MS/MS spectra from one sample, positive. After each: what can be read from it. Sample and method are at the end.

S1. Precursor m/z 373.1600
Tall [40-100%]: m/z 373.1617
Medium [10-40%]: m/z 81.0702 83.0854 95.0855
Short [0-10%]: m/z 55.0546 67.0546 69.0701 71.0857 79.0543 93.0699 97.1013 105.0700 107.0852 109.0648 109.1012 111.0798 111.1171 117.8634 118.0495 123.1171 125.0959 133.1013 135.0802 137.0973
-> C19H26NaO6+; most likely C19H26O6 as [M+Na]+. No structure assigned. Eluted at 5.5 min.

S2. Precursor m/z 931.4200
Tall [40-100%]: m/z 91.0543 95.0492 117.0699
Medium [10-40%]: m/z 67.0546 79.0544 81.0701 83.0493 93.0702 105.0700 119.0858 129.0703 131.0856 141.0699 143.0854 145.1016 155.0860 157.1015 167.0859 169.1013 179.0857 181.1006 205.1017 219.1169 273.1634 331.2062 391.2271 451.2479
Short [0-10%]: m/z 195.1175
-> Low-mass fragments fit 131.0856 C10H11+, 117.0699 C9H9+, 91.0543 C7H7+. Possible markers: 91.0543 (benzyl or tropylium). Eluted at 5.7 min.

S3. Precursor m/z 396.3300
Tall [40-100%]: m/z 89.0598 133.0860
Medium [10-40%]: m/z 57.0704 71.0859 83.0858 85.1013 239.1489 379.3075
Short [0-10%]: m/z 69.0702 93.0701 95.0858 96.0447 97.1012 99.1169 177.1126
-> [M+NH4]+ of C20H42O6; a weak lead is 2-[2-[2-[2-(2-decoxyethoxy)ethoxy]ethoxy]ethoxy]ethanol, CCCCCCCCCCOCCOCCOCCOCCOCCO or something close to it. Likely class: Organooxygen compounds. Eluted at 6.1 min.
Chance of each structure for C20H42O6 [M+NH4]+: 2-[2-[2-[2-(2-decoxyethoxy)ethoxy]ethoxy]ethoxy]ethanol, CCCCCCCCCCOCCOCCOCCOCCOCCO: 51%; CCCCC(C)CCCCOCCOCCOCCOCCOCCO: 6%; CCCCCCC(C)CCOCCOCCOCCOCCOCCO: 5%; CC(C)CCCCCCCOCCOCCOCCOCCOCCO: 4%; CCCCCC(C)CCCOCCOCCOCCOCCOCCO: 4%; other: 30%

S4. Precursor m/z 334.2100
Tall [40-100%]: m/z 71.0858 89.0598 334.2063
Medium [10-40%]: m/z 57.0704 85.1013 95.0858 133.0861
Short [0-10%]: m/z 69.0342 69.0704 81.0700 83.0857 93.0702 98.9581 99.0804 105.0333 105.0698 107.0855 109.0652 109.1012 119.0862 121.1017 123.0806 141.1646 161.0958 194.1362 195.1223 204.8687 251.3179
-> Low-mass fragments fit 89.0598 C4H9O2+, 85.1013 C6H13+, 71.0858 C5H11+. Possible markers: 89.0598 (polyethylene glycol unit). Eluted at 6.2 min.

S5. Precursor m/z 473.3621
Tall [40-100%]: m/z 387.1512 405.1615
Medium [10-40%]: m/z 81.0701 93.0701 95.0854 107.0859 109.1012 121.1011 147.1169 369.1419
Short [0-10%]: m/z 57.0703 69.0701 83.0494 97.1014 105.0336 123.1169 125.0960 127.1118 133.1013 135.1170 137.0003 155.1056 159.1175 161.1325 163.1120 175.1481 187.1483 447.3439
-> The ion is C30H49O4+. Much of the strong signal is not assigned to this ion. Eluted at 6.2 min.

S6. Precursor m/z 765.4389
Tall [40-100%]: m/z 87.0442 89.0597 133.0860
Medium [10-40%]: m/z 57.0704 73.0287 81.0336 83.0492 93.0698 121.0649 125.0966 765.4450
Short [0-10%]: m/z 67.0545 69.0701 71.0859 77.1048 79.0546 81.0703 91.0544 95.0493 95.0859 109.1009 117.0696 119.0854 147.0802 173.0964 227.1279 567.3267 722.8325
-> Tentative composition C39H66NaO13+. The call may need more than this one scan. Eluted at 6.3 min.

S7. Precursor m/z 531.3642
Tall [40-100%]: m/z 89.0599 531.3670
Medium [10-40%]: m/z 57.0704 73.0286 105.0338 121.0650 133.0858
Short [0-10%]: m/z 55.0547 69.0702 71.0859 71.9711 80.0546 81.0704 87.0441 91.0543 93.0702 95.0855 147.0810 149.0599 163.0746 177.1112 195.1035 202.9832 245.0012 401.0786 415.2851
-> Tentative composition C30H52NaO6+. Eluted at 6.4 min.

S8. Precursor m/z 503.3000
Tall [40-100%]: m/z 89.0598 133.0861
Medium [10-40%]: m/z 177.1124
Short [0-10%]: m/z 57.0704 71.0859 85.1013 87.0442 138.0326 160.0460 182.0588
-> Low-mass fragments fit 133.0861 C6H13O3+, 89.0598 C4H9O2+, 87.0442 C4H7O2+. Possible markers: 133.0861 (polyethylene glycol unit), 89.0598 (polyethylene glycol unit). Eluted at 7.1 min.

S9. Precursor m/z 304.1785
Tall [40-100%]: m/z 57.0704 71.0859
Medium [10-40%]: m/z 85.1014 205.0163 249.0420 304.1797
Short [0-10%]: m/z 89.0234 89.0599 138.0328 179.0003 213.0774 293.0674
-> Low-mass fragments fit 85.1014 C6H13+, 71.0859 C5H11+, 57.0704 C4H9+. Eluted at 7.2 min.

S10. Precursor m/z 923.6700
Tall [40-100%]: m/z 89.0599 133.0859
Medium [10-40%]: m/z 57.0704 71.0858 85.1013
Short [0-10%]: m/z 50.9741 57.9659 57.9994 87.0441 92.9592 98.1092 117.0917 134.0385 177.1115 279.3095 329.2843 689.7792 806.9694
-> Low-mass fragments fit 89.0599 C4H9O2+, 71.0858 C5H11+, 57.0704 C4H9+. Possible markers: 89.0599 (polyethylene glycol unit). Eluted at 7.2 min.

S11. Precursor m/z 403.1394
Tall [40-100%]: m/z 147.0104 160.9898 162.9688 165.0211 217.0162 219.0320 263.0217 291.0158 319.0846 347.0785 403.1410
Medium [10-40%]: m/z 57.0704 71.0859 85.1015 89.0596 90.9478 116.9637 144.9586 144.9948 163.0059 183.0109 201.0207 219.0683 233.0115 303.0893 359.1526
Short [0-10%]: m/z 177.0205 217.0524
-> Losses from the precursor: C4H8 to 347.0785. Low-mass fragments fit 85.1015 C6H13+, 71.0859 C5H11+, 57.0704 C4H9+. Eluted at 7.3 min.

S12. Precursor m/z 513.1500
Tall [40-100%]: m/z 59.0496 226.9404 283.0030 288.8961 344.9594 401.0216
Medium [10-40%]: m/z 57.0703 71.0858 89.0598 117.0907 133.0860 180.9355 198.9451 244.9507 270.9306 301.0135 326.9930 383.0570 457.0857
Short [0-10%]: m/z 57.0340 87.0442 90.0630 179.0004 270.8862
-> Low-mass fragments fit 89.0598 C4H9O2+, 59.0496 C3H7O+, 57.0703 C4H9+. Possible markers: 89.0598 (polyethylene glycol unit). Eluted at 7.3 min.

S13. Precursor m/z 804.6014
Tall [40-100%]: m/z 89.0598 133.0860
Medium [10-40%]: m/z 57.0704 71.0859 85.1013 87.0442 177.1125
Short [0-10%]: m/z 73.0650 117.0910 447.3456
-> [M+NH4]+ of C40H82O14; a weak lead is CCCCCCCCCCCCCCOCCOCCOCCOCCOCCOCCOCCOCCOCCOCCOCCOCCOCCO or something close to it. Likely class: Organooxygen compounds. Eluted at 7.3 min.
Chance of each structure for C40H82O14 [M+NH4]+: CCCCCCCCCCCCCCOCCOCCOCCOCCOCCOCCOCCOCCOCCOCCOCCOCCOCCO: 52%; other: 48%

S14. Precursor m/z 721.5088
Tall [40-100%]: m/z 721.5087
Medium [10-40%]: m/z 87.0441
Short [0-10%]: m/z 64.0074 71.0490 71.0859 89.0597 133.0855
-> C36H74NaO12+; most likely C36H74O12 as [M+Na]+. No structure assigned. This ion alone may not settle the call. Eluted at 7.4 min.

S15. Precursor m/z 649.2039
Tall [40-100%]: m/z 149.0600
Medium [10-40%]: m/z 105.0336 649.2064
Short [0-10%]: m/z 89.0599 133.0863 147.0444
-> Low-mass fragments fit 133.0863 C6H13O3+, 89.0599 C4H9O2+. Eluted at 7.5 min.

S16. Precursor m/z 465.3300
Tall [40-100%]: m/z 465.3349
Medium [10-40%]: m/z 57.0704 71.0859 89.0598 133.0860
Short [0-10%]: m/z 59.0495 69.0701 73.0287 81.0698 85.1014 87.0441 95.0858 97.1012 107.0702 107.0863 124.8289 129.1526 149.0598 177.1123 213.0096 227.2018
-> Low-mass fragments fit 89.0598 C4H9O2+, 71.0859 C5H11+, 57.0704 C4H9+. Possible markers: 89.0598 (polyethylene glycol unit). Eluted at 7.7 min.

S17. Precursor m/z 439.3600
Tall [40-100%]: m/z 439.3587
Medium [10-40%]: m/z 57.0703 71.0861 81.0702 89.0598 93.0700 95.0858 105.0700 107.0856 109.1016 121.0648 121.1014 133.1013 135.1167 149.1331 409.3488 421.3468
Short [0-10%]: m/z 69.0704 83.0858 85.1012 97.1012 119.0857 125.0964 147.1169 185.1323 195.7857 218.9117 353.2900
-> Candidate ion formulas, none certain: C27H51O2S+, score 0.17. Losses from the precursor: CH2O to 409.3488. Low-mass fragments fit 109.1016 C8H13+, 95.0858 C7H11+, 57.0703 C4H9+. Eluted at 7.8 min.

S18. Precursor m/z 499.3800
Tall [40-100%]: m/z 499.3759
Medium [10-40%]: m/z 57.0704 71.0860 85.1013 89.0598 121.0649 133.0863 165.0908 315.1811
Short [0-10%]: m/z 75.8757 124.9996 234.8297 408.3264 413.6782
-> Low-mass fragments fit 121.0649 C8H9O+, 89.0598 C4H9O2+, 71.0860 C5H11+. Possible markers: 89.0598 (polyethylene glycol unit). Eluted at 7.8 min.

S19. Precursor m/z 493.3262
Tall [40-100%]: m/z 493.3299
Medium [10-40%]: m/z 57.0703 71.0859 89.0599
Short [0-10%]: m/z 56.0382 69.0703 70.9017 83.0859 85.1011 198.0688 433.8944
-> Candidate ion formulas, none certain: C27H45N2O6+, score 0.47. Low-mass fragments fit 89.0599 C4H9O2+, 71.0859 C5H11+, 57.0703 C4H9+. Possible markers: 89.0599 (polyethylene glycol unit). Eluted at 7.9 min.

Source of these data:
Mass spectrometer: Q Exactive
Study design: Study assesses how swabs used for collecting fecal samples affect LC-MS metabolomics. Swab types S1, S2 and S3 were extracted with water, ethanol or methanol at different concentrations, alongside swab-free blanks and fecal dilution series.
This injection: run type: blank; method: C18 RP-UHPLC Q Exactive positive
Title: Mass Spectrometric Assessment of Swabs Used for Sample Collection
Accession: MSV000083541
